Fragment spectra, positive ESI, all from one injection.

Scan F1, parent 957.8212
#1 399.363, 100
#2 88.113, 88 [C5H14N+]
#3 367.337, 62
#4 95.086, 56 [C7H11+]
#5 403.313, 51 [C28H39N2+]
#6 81.071, 51 [C6H9+]
#7 159.117, 45 [C12H15+]
#8 109.102, 34 [C8H13+]
#9 105.070, 29 [C8H9+]
#10 69.071, 27 [C5H9+]
#11 67.055, 26 [C5H7+]
#12 133.102, 26 [C10H13+]
#13 83.086, 25 [C6H11+]
#14 93.070, 24 [C7H9+]
#15 147.117, 20 [C11H15+]
#16 107.086, 20 [C8H11+]
#17 145.101, 19 [C11H13+]
#18 173.133, 18 [C13H17+]
#19 79.055, 17 [C6H7+]
#20 119.086, 17 [C9H11+]
#21 91.055, 16 [C7H7+]
#22 400.365, 16
ID: Best ion formula, uncertain: C59H109N2O7+. Another ion of the same compound would help confirm this. (p = 0.79). Eluted at 15.1 min.

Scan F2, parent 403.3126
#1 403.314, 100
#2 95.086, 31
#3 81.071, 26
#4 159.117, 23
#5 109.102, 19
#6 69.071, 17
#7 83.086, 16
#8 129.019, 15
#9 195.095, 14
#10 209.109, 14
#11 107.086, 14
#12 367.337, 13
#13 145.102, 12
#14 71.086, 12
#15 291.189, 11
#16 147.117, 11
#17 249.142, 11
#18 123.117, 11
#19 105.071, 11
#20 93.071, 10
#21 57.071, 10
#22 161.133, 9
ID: Mass differences fit HCl to 367.337. Small ions: 145.102 C11H13+, 123.117 C9H15+, 109.102 C8H13+, 107.086 C8H11+, 105.071 C8H9+, 95.086 C7H11+, 93.071 C7H9+, 83.086 C6H11+, 81.071 C6H9+, 71.086 C5H11+, 69.071 C5H9+, 57.071 C4H9+. Candidate ion formulas, none certain: C28H39N2+ (score 0.11, explains 85%). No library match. Eluted at 15.1 min.

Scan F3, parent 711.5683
#1 711.570, 100 [C47H76NaO3+ (precursor)]
#2 343.225, 50 [C20H32NaO3+]
#3 580.640, 21
#4 59.061, 20
#5 325.215, 14 [C20H30NaO2+]
#6 344.228, 6
#7 132.139, 5
#8 79.065, 4
#9 369.353, 4
#10 81.071, 4 [C6H9+]
#11 91.934, 4
#12 58.066, 3
#13 147.117, 3 [C11H15+]
#14 95.086, 3 [C7H11+]
#15 109.102, 3 [C8H13+]
#16 135.118, 3 [C10H15+]
#17 69.071, 2
#18 91.928, 2
#19 60.065, 2
#20 149.133, 2
#21 161.133, 1
#22 343.183, 1
ID: A weak lead: CE 20:4;O, C47H76O3, [M+Na]+. (p = 0.58). Eluted at 15.1 min.

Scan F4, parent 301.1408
#1 301.142, 100 [C16H22NaO4+ (precursor)]
#2 106.066, 12
#3 91.933, 10
#4 95.086, 7 [C7H11+]
#5 71.086, 5 [C5H11+]
#6 89.060, 3
#7 147.117, 3 [C11H15+]
#8 102.092, 3
#9 131.086, 3 [C10H11+]
#10 81.071, 3 [C6H9+]
#11 189.164, 3
#12 133.101, 3 [C10H13+]
#13 59.061, 3
#14 105.070, 2 [C8H9+]
#15 91.055, 2 [C7H7+]
#16 123.117, 2 [C9H15+]
#17 107.086, 2 [C8H11+]
#18 175.148, 2
#19 67.055, 2 [C5H7+]
#20 117.070, 2 [C9H9+]
#21 121.101, 2 [C9H13+]
#22 283.176, 2
ID: Best ion formula, uncertain: C16H22NaO4+. (p = 0.53). Eluted at 15.1 min.

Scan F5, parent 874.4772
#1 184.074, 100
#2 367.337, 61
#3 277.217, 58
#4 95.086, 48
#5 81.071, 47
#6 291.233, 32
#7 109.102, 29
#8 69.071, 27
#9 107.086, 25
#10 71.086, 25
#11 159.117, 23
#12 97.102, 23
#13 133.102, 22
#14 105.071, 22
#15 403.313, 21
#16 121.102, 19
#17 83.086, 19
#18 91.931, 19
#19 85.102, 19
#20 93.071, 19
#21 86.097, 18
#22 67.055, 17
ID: Small ions: 133.102 C10H13+, 121.102 C9H13+, 109.102 C8H13+, 107.086 C8H11+, 105.071 C8H9+, 97.102 C7H13+, 95.086 C7H11+, 93.071 C7H9+, 86.097 C5H12N+, 85.102 C6H13+, 83.086 C6H11+, 81.071 C6H9+, 71.086 C5H11+, 69.071 C5H9+, 67.055 C5H7+. Formula: undetermined. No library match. Eluted at 15.1 min.

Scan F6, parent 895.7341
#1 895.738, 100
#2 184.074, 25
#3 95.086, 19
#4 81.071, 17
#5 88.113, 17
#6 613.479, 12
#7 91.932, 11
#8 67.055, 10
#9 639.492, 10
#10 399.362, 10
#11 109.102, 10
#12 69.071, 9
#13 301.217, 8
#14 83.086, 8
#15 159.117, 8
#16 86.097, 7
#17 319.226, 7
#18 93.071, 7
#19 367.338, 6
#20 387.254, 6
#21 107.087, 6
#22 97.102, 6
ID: Small ions: 109.102 C8H13+, 107.087 C8H11+, 97.102 C7H13+, 95.086 C7H11+, 93.071 C7H9+, 88.113 C5H14N+, 86.097 C5H12N+, 83.086 C6H11+, 81.071 C6H9+, 69.071 C5H9+, 67.055 C5H7+. Formula: undetermined. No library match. Eluted at 15.1 min.

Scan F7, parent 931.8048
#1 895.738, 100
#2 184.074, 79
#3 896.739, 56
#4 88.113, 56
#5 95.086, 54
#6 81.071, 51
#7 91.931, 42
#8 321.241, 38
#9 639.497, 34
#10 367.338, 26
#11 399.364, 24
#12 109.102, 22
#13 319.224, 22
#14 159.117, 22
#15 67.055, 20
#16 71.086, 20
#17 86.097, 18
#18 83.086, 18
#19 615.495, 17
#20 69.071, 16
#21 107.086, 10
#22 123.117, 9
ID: Small ions: 123.117 C9H15+, 109.102 C8H13+, 107.086 C8H11+, 95.086 C7H11+, 88.113 C5H14N+, 86.097 C5H12N+, 83.086 C6H11+, 81.071 C6H9+, 71.086 C5H11+, 69.071 C5H9+, 67.055 C5H7+. Formula: undetermined. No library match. Eluted at 15.2 min.

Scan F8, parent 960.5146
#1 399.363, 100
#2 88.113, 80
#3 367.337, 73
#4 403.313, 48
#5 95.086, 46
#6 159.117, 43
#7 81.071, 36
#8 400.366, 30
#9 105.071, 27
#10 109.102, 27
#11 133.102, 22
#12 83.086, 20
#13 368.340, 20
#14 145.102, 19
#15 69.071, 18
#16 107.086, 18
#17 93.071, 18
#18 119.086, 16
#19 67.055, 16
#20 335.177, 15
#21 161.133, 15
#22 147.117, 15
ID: Small ions: 133.102 C10H13+, 119.086 C9H11+, 109.102 C8H13+, 107.086 C8H11+, 105.071 C8H9+, 95.086 C7H11+, 93.071 C7H9+, 88.113 C5H14N+, 83.086 C6H11+, 81.071 C6H9+, 69.071 C5H9+, 67.055 C5H7+. Formula: undetermined. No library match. Eluted at 15.2 min.

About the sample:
Organism: Homo sapiens
Instrument: Q-Exactive
Study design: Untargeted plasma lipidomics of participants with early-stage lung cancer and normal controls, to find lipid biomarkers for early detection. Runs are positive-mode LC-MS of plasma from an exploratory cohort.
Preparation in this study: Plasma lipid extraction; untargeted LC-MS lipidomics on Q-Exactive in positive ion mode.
Clinical group: normal control
Method: positive mode LC-MS, Q-Exactive
Material: plasma
Project: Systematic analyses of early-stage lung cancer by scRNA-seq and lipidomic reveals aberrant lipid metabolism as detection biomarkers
